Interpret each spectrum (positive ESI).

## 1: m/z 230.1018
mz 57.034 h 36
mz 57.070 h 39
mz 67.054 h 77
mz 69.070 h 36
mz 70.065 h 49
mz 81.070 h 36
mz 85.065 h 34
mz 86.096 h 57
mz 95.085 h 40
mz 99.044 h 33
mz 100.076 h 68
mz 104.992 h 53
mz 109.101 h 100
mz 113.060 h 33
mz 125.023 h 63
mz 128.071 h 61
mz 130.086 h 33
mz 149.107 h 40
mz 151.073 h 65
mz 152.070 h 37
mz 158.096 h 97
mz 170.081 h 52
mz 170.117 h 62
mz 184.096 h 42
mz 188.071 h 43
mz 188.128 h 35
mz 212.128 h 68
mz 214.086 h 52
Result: Best ion formula, uncertain: C10H16NO5+. (p = 0.63). Retention time: 2.4 min.
Peaks:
m/z 57.034 C3H5O+
m/z 57.070 C4H9+
m/z 67.054 C5H7+
m/z 69.070 C5H9+
m/z 70.065 C4H8N+
m/z 81.070 C6H9+
m/z 85.065 C5H9O+
m/z 86.096 C5H12N+
m/z 95.085 C7H11+
m/z 99.044 C5H7O2+
m/z 100.076 C5H10NO+
m/z 109.101 C8H13+
m/z 113.060 C6H9O2+
m/z 125.023 C6H5O3+
m/z 128.071 C6H10NO2+
m/z 130.086 C6H12NO2+
m/z 152.070 C8H10NO2+
m/z 170.081 C8H12NO3+
m/z 184.096 C9H14NO3+

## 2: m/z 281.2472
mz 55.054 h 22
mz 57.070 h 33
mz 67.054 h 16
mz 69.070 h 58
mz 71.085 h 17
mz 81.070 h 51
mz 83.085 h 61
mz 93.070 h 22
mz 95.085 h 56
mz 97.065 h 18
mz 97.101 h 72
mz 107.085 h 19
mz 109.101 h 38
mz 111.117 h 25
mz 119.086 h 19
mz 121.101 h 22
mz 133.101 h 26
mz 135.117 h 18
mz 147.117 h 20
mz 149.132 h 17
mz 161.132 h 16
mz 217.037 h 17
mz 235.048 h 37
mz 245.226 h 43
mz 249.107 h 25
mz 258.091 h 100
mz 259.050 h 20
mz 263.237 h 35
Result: Ion formula C18H33O2+; adduct and structure open. (p = 1.00). Retention time: 2.4 min.
Peaks:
m/z 55.054 C4H7+
m/z 57.070 C4H9+
m/z 67.054 C5H7+
m/z 69.070 C5H9+
m/z 71.085 C5H11+
m/z 81.070 C6H9+
m/z 83.085 C6H11+
m/z 93.070 C7H9+
m/z 95.085 C7H11+
m/z 97.065 C6H9O+
m/z 97.101 C7H13+
m/z 107.085 C8H11+
m/z 109.101 C8H13+
m/z 111.117 C8H15+
m/z 119.086 C9H11+
m/z 121.101 C9H13+
m/z 133.101 C10H13+
m/z 135.117 C10H15+
m/z 147.117 C11H15+
m/z 149.132 C11H17+
m/z 245.226 C18H29+
m/z 263.237 C18H31O+

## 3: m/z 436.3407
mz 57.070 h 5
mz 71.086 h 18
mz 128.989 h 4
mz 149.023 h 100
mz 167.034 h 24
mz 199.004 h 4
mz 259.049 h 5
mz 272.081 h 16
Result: C26H46NO4+; most likely C26H42O4 as [M+NH4]+. No structure assigned. (p = 0.92). Retention time: 2.4 min.
Peaks:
m/z 57.070 C4H9+
m/z 71.086 C5H11+
m/z 149.023 C8H5O3+
m/z 167.034 C8H7O4+
Possible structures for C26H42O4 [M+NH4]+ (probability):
Dinonyl phthalate, CCCCCCCCCOC(=O)c1ccccc1C(=O)OCCCCCCCCC: 11%
Octyl decyl phthalate, CCCCCCCCCCOC(=O)c1ccccc1C(=O)OCCCCCCCC: 5%
1-O-heptyl 2-O-undecyl benzene-1,2-dicarboxylate, CCCCCCCCCCCOC(=O)c1ccccc1C(=O)OCCCCCCC: 4%
bis(2-ethylheptyl) benzene-1,2-dicarboxylate, CCCCCC(CC)COC(=O)c1ccccc1C(=O)OCC(CC)CCCCC: 3%
something else: 77%

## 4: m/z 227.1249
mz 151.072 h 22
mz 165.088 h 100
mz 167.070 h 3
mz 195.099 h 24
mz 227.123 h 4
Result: Best ion formula, uncertain: C10H20NaO4+. This spectrum alone may not be enough to confirm it. (p = 0.62). Retention time: 2.4 min.
Peaks:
m/z 151.072 C7H12NaO2+
m/z 165.088 C8H14NaO2+
m/z 195.099 C9H16NaO3+
m/z 227.123 C10H20NaO4+ (precursor)

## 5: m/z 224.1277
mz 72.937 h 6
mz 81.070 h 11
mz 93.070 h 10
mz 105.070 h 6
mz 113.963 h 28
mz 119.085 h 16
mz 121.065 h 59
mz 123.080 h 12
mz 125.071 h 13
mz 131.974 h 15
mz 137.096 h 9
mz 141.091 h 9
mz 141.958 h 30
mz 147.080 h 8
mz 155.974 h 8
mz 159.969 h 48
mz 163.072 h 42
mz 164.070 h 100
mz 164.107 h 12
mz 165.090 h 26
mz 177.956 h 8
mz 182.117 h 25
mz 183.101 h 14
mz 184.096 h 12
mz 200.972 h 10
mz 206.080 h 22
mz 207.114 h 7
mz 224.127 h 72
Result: Ion formula C12H18NO3+; adduct and structure open. This scan alone may not settle the call. (p = 0.92). Retention time: 2.4 min.
Peaks:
m/z 81.070 C6H9+
m/z 93.070 C7H9+
m/z 105.070 C8H9+
m/z 119.085 C9H11+
m/z 121.065 C8H9O+
m/z 123.080 C8H11O+
m/z 137.096 C9H13O+
m/z 141.091 C8H13O2+
m/z 147.080 C10H11O+
m/z 164.070 C9H10NO2+
m/z 164.107 C10H14NO+
m/z 165.090 C10H13O2+
m/z 182.117 C10H16NO2+
m/z 183.101 C10H15O3+
m/z 184.096 C9H14NO3+
m/z 224.127 C12H18NO3+ (precursor)

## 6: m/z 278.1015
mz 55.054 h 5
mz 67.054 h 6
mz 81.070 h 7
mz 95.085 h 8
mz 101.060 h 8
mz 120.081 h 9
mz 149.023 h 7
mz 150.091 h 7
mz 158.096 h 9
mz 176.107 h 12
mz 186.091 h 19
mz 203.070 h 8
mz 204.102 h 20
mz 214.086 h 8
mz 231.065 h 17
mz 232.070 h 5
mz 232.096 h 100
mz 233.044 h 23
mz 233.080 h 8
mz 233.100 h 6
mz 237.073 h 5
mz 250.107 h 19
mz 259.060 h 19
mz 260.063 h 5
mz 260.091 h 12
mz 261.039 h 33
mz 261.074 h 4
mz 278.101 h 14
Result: Best ion formula, uncertain: C14H16NO5+. Another ion of the same compound would help confirm this. (p = 0.75). Retention time: 2.4 min.
Peaks:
m/z 55.054 C4H7+
m/z 67.054 C5H7+
m/z 81.070 C6H9+
m/z 95.085 C7H11+
m/z 101.060 C5H9O2+
m/z 149.023 C8H5O3+
m/z 150.091 C9H12NO+
m/z 158.096 C11H12N+
m/z 176.107 C11H14NO+
m/z 186.091 C12H12NO+
m/z 203.070 C12H11O3+
m/z 204.102 C12H14NO2+
m/z 214.086 C13H12NO2+
m/z 231.065 C13H11O4+
m/z 232.096 C13H14NO3+
m/z 233.044 C12H9O5+
m/z 233.080 C13H13O4+
m/z 250.107 C13H16NO4+
m/z 260.091 C14H14NO4+
m/z 278.101 C14H16NO5+ (precursor)

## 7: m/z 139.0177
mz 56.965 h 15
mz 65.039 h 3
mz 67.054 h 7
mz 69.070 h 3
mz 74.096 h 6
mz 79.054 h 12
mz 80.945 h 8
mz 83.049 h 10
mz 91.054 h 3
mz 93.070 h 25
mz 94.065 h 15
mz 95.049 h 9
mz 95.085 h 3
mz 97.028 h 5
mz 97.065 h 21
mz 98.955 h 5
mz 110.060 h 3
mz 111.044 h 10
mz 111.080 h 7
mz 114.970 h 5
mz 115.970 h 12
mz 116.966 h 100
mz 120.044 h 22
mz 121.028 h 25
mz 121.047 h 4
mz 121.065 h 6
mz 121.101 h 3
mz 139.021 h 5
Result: No formula scored well. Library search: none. Retention time: 2.4 min.

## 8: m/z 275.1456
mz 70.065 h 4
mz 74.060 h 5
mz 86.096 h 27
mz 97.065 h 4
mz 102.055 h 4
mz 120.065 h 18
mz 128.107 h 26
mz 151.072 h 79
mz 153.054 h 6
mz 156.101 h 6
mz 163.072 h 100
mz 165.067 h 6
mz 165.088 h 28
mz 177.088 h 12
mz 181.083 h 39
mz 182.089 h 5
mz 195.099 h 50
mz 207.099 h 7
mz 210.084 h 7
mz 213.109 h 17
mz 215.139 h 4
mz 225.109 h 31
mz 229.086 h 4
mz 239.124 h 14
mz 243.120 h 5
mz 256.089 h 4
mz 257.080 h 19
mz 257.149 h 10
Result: Best ion formula, uncertain: C9H19N6O4+. (p = 0.61). Retention time: 2.5 min.
Peaks:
m/z 70.065 C4H8N+
m/z 74.060 C3H8NO+
m/z 86.096 C5H12N+
m/z 102.055 C4H8NO2+
m/z 120.065 C4H10NO3+
m/z 163.072 C6H7N6+
m/z 165.088 C6H9N6+
m/z 177.088 C7H9N6+
m/z 181.083 C6H9N6O+
m/z 195.099 C7H11N6O+
m/z 207.099 C8H11N6O+
m/z 213.109 C7H13N6O2+
m/z 225.109 C8H13N6O2+
m/z 239.124 C9H15N6O2+
m/z 243.120 C8H15N6O3+
Possible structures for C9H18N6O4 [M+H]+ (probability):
COCN(CO)c1nc(N)nc(N(CO)COC)n1 (in silico): 9%
COCN(COC)c1nc(N)nc(N(CO)CO)n1: 7%
COCNc1nc(NCOC)nc(N(CO)CO)n1: 4%
something else: 80%

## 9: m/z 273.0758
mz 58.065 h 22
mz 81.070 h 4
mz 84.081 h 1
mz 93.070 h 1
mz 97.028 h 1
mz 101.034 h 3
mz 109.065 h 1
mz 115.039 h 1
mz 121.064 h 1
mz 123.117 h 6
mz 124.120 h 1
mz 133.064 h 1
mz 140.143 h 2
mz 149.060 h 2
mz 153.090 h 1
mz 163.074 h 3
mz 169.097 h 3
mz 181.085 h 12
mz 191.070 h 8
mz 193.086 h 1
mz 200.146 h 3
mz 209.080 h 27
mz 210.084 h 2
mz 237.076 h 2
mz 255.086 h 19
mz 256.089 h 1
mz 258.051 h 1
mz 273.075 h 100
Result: C15H13O5+; most likely C15H12O5 as [M+H]+. No structure assigned. Retention time: 2.5 min.

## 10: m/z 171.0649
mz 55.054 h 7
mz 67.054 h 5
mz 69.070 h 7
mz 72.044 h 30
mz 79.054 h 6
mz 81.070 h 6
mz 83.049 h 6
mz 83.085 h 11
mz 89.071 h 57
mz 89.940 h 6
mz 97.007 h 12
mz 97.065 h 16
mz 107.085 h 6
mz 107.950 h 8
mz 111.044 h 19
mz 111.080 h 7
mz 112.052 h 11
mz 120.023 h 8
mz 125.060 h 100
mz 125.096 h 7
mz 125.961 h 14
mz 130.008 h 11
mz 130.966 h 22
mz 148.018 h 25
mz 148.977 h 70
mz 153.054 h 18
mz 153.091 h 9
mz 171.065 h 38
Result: C8H11O4+; most likely C8H10O4 as [M+H]+. No structure assigned. Retention time: 2.5 min.

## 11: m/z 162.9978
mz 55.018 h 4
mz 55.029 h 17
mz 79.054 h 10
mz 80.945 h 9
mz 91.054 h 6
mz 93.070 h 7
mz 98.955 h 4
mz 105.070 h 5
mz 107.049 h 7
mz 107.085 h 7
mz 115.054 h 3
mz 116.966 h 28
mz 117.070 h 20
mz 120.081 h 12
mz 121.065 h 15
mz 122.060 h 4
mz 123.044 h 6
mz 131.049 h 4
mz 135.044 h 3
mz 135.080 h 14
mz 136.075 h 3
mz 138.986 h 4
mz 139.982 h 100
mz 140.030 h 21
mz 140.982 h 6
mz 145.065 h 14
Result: Reads as inorganic or metal-containing ion. This scan alone may not settle the call. (p = 0.78). Retention time: 2.5 min.

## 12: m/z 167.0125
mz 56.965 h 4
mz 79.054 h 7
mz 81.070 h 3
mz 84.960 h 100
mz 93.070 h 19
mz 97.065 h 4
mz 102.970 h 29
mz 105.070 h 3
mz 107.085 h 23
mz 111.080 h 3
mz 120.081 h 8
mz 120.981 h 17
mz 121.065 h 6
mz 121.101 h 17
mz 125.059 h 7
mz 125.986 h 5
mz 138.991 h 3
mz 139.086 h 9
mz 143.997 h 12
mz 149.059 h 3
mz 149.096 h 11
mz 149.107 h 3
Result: Reads as calcium adduct ion (CaC5H7N2O2+). (p = 0.54). Retention time: 2.5 min.

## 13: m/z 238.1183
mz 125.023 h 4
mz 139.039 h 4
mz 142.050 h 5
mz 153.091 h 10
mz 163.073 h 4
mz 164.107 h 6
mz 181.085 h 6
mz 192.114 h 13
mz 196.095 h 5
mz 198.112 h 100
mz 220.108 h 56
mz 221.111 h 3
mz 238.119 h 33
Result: Best ion formula, uncertain: C11H16N3O3+. This scan alone may not settle the call. (p = 0.74). Retention time: 2.5 min.
Peaks:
m/z 125.023 C6H5O3+
m/z 142.050 C6H8NO3+
m/z 153.091 C9H13O2+
m/z 164.107 C10H14NO+
m/z 181.085 C10H13O3+
m/z 198.112 C10H16NO3+
m/z 220.108 C11H14N3O2+
m/z 238.119 C11H16N3O3+ (precursor)

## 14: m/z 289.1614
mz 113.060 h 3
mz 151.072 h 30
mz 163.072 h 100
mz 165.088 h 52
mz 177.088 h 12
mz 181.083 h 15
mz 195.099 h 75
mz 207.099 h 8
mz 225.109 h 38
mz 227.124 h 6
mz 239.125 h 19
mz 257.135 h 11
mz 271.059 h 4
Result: Best ion formula, uncertain: C10H21N6O4+. Class: Organooxygen compounds. (p = 0.81). Retention time: 2.5 min.
Peaks:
m/z 177.088 C7H9N6+
m/z 195.099 C7H11N6O+
m/z 207.099 C8H11N6O+
m/z 225.109 C8H13N6O2+
m/z 227.124 C8H15N6O2+
m/z 239.125 C9H15N6O2+
m/z 257.135 C9H17N6O3+

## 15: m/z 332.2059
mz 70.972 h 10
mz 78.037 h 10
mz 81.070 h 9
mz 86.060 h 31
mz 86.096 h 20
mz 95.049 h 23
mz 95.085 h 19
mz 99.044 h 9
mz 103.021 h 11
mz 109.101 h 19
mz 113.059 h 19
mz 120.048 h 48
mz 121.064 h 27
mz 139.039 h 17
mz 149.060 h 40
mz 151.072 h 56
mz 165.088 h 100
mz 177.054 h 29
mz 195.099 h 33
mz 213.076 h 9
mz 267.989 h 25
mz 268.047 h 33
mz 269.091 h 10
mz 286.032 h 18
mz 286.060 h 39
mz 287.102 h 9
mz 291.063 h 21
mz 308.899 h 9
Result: Best ion formula, uncertain: C16H30NO6+. This scan alone may not settle the call. Some main peaks are unassigned, so the spectrum may be mixed. Retention time: 2.5 min.

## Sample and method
Organism or sample type: Alternaria
Acquired on: Q Exactive
Run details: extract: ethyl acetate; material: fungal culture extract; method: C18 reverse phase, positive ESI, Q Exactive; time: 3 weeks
Study: Chemical and Genetic Fungal Diversity
Keywords: LCMS, ALTERNARIA
